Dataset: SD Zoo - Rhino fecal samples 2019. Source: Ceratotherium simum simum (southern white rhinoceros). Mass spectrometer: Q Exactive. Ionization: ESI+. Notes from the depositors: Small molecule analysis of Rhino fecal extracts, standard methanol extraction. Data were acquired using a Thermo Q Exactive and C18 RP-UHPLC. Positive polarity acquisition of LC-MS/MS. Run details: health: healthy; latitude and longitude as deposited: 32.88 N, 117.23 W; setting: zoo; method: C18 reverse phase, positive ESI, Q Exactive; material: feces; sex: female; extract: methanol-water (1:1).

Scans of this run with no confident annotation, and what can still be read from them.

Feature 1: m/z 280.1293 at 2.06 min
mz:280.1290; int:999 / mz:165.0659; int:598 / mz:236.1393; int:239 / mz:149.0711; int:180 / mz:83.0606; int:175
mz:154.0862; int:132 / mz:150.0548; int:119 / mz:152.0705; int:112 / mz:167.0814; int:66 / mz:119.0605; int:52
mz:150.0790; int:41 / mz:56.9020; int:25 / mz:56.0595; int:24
Precursor loses CO2 to 236.1393. Ranked ion formulas (unconfirmed): C13H18N3O4+ (score 0.85, explains 92%). Top candidate: [M+H]+ of C13H17N3O4. Under C13H18N3O4+: fragment formulas: 236.1393 C12H18N3O2+, 167.0814 C8H11N2O2+, 165.0659 C8H9N2O2+, 154.0862 C8H12NO2+, 152.0705 C8H10NO2+, 150.0548 C8H8NO2+, 149.0711 C8H9N2O+, 119.0605 C7H7N2+, 83.0606 C4H7N2+. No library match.

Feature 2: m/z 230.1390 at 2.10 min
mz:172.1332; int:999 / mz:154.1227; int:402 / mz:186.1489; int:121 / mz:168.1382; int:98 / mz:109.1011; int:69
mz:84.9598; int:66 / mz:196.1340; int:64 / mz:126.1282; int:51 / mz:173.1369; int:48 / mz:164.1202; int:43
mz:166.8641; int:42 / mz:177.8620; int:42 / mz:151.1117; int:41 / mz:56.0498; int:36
Ion formula probably C11H20NO4+. This scan alone may not settle the call. (p = 0.66).
Peak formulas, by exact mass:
- 186.1489: C10H20NO2+ (loss of CO2)
- 172.1332: C9H18NO2+ (loss of C2H2O2)
- 168.1382: C10H18NO+ (loss of CH2O3)
- 154.1227: C9H16NO+ (loss of C2H4O3)
- 151.1117: C10H15O+ (loss of CH5NO3)
- 126.1282: C8H16N+
- 109.1011: C8H13+

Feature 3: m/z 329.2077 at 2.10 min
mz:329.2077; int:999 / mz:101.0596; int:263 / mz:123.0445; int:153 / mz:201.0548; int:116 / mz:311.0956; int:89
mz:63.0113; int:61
Ion formula probably C16H29N2O5+. This scan alone may not settle the call. (p = 0.69).
Peak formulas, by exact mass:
- 329.2077: C16H29N2O5+ precursor
- 123.0445: C7H7O2+
- 101.0596: C5H9O2+
- 63.0113: C4HN+•
Candidates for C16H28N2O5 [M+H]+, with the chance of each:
- CC(C)CC(NC(=O)OC(C)(C)C)C(=O)N1CCCC1C(=O)O: 0.17
- not listed: 0.83
